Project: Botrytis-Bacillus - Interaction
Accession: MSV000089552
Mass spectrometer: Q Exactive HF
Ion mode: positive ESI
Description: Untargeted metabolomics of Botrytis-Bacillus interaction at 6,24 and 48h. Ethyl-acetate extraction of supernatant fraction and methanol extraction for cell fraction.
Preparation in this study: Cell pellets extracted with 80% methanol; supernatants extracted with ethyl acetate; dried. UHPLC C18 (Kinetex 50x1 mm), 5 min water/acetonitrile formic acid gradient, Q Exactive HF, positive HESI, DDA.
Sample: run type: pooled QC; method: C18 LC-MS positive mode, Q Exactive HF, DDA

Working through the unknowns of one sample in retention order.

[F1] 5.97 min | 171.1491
strong (>30%): 72.045 [C3H6NO+ loss of C6H13N] 89.071 [C3H9N2O+ loss of C6H10] 171.149 [C9H19N2O+ precursor]
medium (5-30%): 55.055 [C4H7+] 83.086 [C6H11+ loss of C3H8N2O] 100.112 [C6H14N+ loss of C3H5NO]
weak (<5%): 96.863
ID: C9H19N2O+; most likely C9H18N2O as [M+H]+. No structure assigned. Estimated probability 0.90.
Possible structures for C9H18N2O [M+H]+ (probability): 3-Cyclohexyl-1,1-dimethylurea, CN(C)C(=O)NC1CCCCC1, p=0.28; not listed, p=0.72

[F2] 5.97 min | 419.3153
strong (>30%): 57.071 [C4H9+] 71.086 [C5H11+] 85.102 [C6H13+] 149.023 [C8H5O3+]
weak (<5%): 104.923
ID: C26H43O4+; most likely C26H42O4 as [M+H]+. No structure assigned. Likely class: Benzene and substituted derivatives. Estimated probability 0.98.
Possible structures for C26H42O4 [M+H]+ (probability): Diisononyl phthalate, CC(C)CCCCCCOC(=O)c1ccccc1C(=O)OCCCCCCC(C)C, p=0.30; Bis(3,5,5-trimethylhexyl) phthalate, CC(CCOC(=O)c1ccccc1C(=O)OCCC(C)CC(C)(C)C)CC(C)(C)C, p=0.05; bis(2,4-dimethylheptyl) benzene-1,2-dicarboxylate, CCCC(C)CC(C)COC(=O)c1ccccc1C(=O)OCC(C)CC(C)CCC, p=0.03; not listed, p=0.62

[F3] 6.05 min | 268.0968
strong (>30%): 268.097 [C16H14NO3+ precursor]
medium (5-30%): 184.112 [C13H14N+ loss of C3O3] 212.107 [C14H14NO+ loss of C2O2] 220.239
weak (<5%): 138.933 240.100
ID: The ion is C16H14NO3+. Estimated probability 1.00.
Possible structures (probability): Coumarin 343, O=C(O)c1cc2cc3c4c(c2oc1=O)CCCN4CCC3 as [M+H-H2O]+, p=0.30; 7-methoxy-4-methyl-3-pyridin-3-ylchromen-2-one, COc1ccc2c(C)c(-c3cccnc3)c(=O)oc2c1 as [M+H]+, p=0.03; not listed, p=0.67

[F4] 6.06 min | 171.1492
strong (>30%): 72.045 [C3H6NO+ loss of C6H13N] 89.071 [C3H9N2O+ loss of C6H10] 171.149 [C9H19N2O+ precursor]
medium (5-30%): 55.055 [C4H7+] 83.086 [C6H11+ loss of C3H8N2O] 100.112 [C6H14N+ loss of C3H5NO]
weak (<5%): 61.998
ID: C9H19N2O+; most likely C9H18N2O as [M+H]+. No structure assigned. Estimated probability 0.90.
Possible structures for C9H18N2O [M+H]+ (probability): 3-Cyclohexyl-1,1-dimethylurea, CN(C)C(=O)NC1CCCCC1, p=0.28; not listed, p=0.72

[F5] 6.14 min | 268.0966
strong (>30%): 268.097 [C16H14NO3+ precursor]
medium (5-30%): 184.113 [C13H14N+ loss of C3O3] 212.107 [C14H14NO+ loss of C2O2] 219.148
weak (<5%): 152.076
ID: Best ion formula, uncertain: C16H14NO3+. Estimated probability 0.78.
Possible structures for C16H15NO4 [M+H-H2O]+ (probability): Coumarin 343, O=C(O)c1cc2cc3c4c(c2oc1=O)CCCN4CCC3, p=0.30; not listed, p=0.70

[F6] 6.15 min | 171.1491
strong (>30%): 72.045 [C3H6NO+ loss of C6H13N] 89.071 [C3H9N2O+ loss of C6H10] 171.149 [C9H19N2O+ precursor]
medium (5-30%): 55.055 [C4H7+] 83.086 [C6H11+ loss of C3H8N2O] 100.113 [C6H14N+ loss of C3H5NO]
weak (<5%): 69.025 123.850
ID: C9H19N2O+; most likely C9H18N2O as [M+H]+. No structure assigned. Estimated probability 0.89.
Possible structures for C9H18N2O [M+H]+ (probability): 3-Cyclohexyl-1,1-dimethylurea, CN(C)C(=O)NC1CCCCC1, p=0.28; not listed, p=0.72

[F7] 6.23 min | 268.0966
strong (>30%): 268.097 [C16H14NO3+ precursor]
medium (5-30%): 184.112 [C13H14N+ loss of C3O3] 212.107 [C14H14NO+ loss of C2O2]
weak (<5%): 52.029 79.927 155.175
ID: The ion is C16H14NO3+. Estimated probability 0.92.
Possible structures for C16H15NO4 [M+H-H2O]+ (probability): Coumarin 343, O=C(O)c1cc2cc3c4c(c2oc1=O)CCCN4CCC3, p=0.30; not listed, p=0.70

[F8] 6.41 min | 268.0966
strong (>30%): 268.097 [C16H14NO3+ precursor]
medium (5-30%): 184.112 [C13H14N+ loss of C3O3] 212.107 [C14H14NO+ loss of C2O2]
weak (<5%): 122.053
ID: Best ion formula, uncertain: C16H14NO3+. Likely class: Coumarins and derivatives. Estimated probability 0.78.
Possible structures for C16H15NO4 [M+H-H2O]+ (probability): Coumarin 343, O=C(O)c1cc2cc3c4c(c2oc1=O)CCCN4CCC3, p=0.30; not listed, p=0.70

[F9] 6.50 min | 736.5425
strong (>30%): 74.097 [C4H12N+]
medium (5-30%): 57.071 [C4H9+] 439.204 [C31H28NaO+] 495.266 [C35H36NaO+] 551.327
weak (<5%): 327.077 383.140 607.390 663.448
ID: Best ion formula, uncertain: C51H71NNaO+. A better scan would help confirm this. Estimated probability 0.86.

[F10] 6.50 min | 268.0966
strong (>30%): 268.097 [C16H14NO3+ precursor]
medium (5-30%): 184.112 [C13H14N+ loss of C3O3] 212.107 [C14H14NO+ loss of C2O2]
weak (<5%): 54.005
ID: The ion is C16H14NO3+. Estimated probability 0.92.
Possible structures for C16H15NO4 [M+H-H2O]+ (probability): Coumarin 343, O=C(O)c1cc2cc3c4c(c2oc1=O)CCCN4CCC3, p=0.30; not listed, p=0.70

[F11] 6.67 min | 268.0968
strong (>30%): 268.097 [C16H14NO3+ precursor]
medium (5-30%): 184.112 [C13H14N+ loss of C3O3] 212.107 [C14H14NO+ loss of C2O2] 221.039
weak (<5%): 54.064 55.968 66.922 221.066
ID: Best ion formula, uncertain: C16H14NO3+. Estimated probability 0.86.
Possible structures for C16H15NO4 [M+H-H2O]+ (probability): Coumarin 343, O=C(O)c1cc2cc3c4c(c2oc1=O)CCCN4CCC3, p=0.30; not listed, p=0.70

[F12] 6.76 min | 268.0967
strong (>30%): 268.097 [C16H14NO3+ precursor]
medium (5-30%): 184.112 [C13H14N+ loss of C3O3] 212.107 [C14H14NO+ loss of C2O2]
weak (<5%): 99.909
ID: The ion is C16H14NO3+. Estimated probability 0.97.
Possible structures for C16H15NO4 [M+H-H2O]+ (probability): Coumarin 343, O=C(O)c1cc2cc3c4c(c2oc1=O)CCCN4CCC3, p=0.30; not listed, p=0.70

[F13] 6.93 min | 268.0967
strong (>30%): 268.096 [C16H14NO3+ precursor]
medium (5-30%): 184.112 [C13H14N+ loss of C3O3] 212.106 [C14H14NO+ loss of C2O2] 221.026
weak (<5%): 83.977 113.003 221.055
ID: Best ion formula, uncertain: C16H14NO3+. Estimated probability 0.85.
Possible structures for C16H15NO4 [M+H-H2O]+ (probability): Coumarin 343, O=C(O)c1cc2cc3c4c(c2oc1=O)CCCN4CCC3, p=0.30; not listed, p=0.70

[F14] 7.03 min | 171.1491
strong (>30%): 72.045 [C3H6NO+ loss of C6H13N] 89.071 [C3H9N2O+ loss of C6H10] 100.112 [C6H14N+ loss of C3H5NO] 171.149 [C9H19N2O+ precursor]
medium (5-30%): 55.055 [C4H7+] 60.079 83.086 [C6H11+ loss of C3H8N2O] 115.996
ID: C9H19N2O+; most likely C9H18N2O as [M+H]+. No structure assigned. Estimated probability 0.89.
Possible structures for C9H18N2O [M+H]+ (probability): 3-Cyclohexyl-1,1-dimethylurea, CN(C)C(=O)NC1CCCCC1, p=0.28; not listed, p=0.72

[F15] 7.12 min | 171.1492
strong (>30%): 72.045 [C3H6NO+ loss of C6H13N] 89.071 [C3H9N2O+ loss of C6H10] 171.149 [C9H19N2O+ precursor]
medium (5-30%): 55.022 55.055 [C4H7+] 83.086 [C6H11+ loss of C3H8N2O] 100.112 [C6H14N+ loss of C3H5NO] 134.059 134.972
ID: C9H19N2O+; most likely C9H18N2O as [M+H]+. No structure assigned. Estimated probability 0.88.
Possible structures for C9H18N2O [M+H]+ (probability): 3-Cyclohexyl-1,1-dimethylurea, CN(C)C(=O)NC1CCCCC1, p=0.27; not listed, p=0.73

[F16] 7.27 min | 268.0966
strong (>30%): 268.096 [C16H14NO3+ precursor]
medium (5-30%): 184.112 [C13H14N+ loss of C3O3] 212.108 [C14H14NO+ loss of C2O2] 221.031
weak (<5%): 100.109 171.214 221.058
ID: Best ion formula, uncertain: C16H14NO3+. Estimated probability 0.86.
Possible structures for C16H15NO4 [M+H-H2O]+ (probability): Coumarin 343, O=C(O)c1cc2cc3c4c(c2oc1=O)CCCN4CCC3, p=0.30; not listed, p=0.70

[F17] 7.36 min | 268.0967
strong (>30%): 268.097 [C16H14NO3+ precursor]
medium (5-30%): 184.112 [C13H14N+ loss of C3O3] 212.107 [C14H14NO+ loss of C2O2] 221.048
weak (<5%): 121.095 208.178
ID: The ion is C16H14NO3+. Estimated probability 1.00.
Possible structures for C16H15NO4 [M+H-H2O]+ (probability): Coumarin 343, O=C(O)c1cc2cc3c4c(c2oc1=O)CCCN4CCC3, p=0.30; not listed, p=0.70

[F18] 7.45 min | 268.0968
strong (>30%): 268.097 [C16H14NO3+ precursor]
medium (5-30%): 184.112 [C13H14N+ loss of C3O3] 212.107 [C14H14NO+ loss of C2O2]
weak (<5%): 82.944 89.905
ID: The ion is C16H14NO3+. Estimated probability 0.92.
Possible structures (probability): Coumarin 343, O=C(O)c1cc2cc3c4c(c2oc1=O)CCCN4CCC3 as [M+H-H2O]+, p=0.30; 4-methoxy-2-(4-methylphenyl)-1-oxidoindol-1-ium-3-one, COc1cccc2c1C(=O)C(c1ccc(C)cc1)=[N+]2[O-] as [M+H]+, p=0.03; 1-(4-methoxyphenyl)-4-phenylazetidine-2,3-dione, COc1ccc(N2C(=O)C(=O)C2c2ccccc2)cc1 as [M+H]+, p=0.03; not listed, p=0.64

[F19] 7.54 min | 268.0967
strong (>30%): 268.097 [C16H14NO3+ precursor]
medium (5-30%): 184.112 [C13H14N+ loss of C3O3] 212.107 [C14H14NO+ loss of C2O2]
weak (<5%): 87.963 199.824 260.892
ID: The ion is C16H14NO3+. Estimated probability 0.94.
Possible structures (probability): Coumarin 343, O=C(O)c1cc2cc3c4c(c2oc1=O)CCCN4CCC3 as [M+H-H2O]+, p=0.30; 1-(4-methoxyphenyl)-4-phenylazetidine-2,3-dione, COc1ccc(N2C(=O)C(=O)C2c2ccccc2)cc1 as [M+H]+, p=0.03; not listed, p=0.67

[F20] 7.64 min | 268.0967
strong (>30%): 268.097 [C16H14NO3+ precursor]
medium (5-30%): 184.112 [C13H14N+ loss of C3O3] 212.107 [C14H14NO+ loss of C2O2]
weak (<5%): 153.998
ID: The ion is C16H14NO3+. Estimated probability 0.97.
Possible structures for C16H15NO4 [M+H-H2O]+ (probability): Coumarin 343, O=C(O)c1cc2cc3c4c(c2oc1=O)CCCN4CCC3, p=0.30; not listed, p=0.70

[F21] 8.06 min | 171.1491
strong (>30%): 72.045 [C3H6NO+ loss of C6H13N] 89.071 [C3H9N2O+ loss of C6H10] 171.149 [C9H19N2O+ precursor]
medium (5-30%): 55.055 [C4H7+] 60.057 83.086 [C6H11+ loss of C3H8N2O] 100.112 [C6H14N+ loss of C3H5NO]
ID: C9H19N2O+; most likely C9H18N2O as [M+H]+. No structure assigned. Estimated probability 0.90.
Possible structures for C9H18N2O [M+H]+ (probability): 3-Cyclohexyl-1,1-dimethylurea, CN(C)C(=O)NC1CCCCC1, p=0.28; not listed, p=0.72

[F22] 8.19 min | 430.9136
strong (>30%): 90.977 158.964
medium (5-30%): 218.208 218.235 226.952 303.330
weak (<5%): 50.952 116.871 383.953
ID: Likely salt cluster ion: C6H6O12Na7+. Estimated probability 0.84.
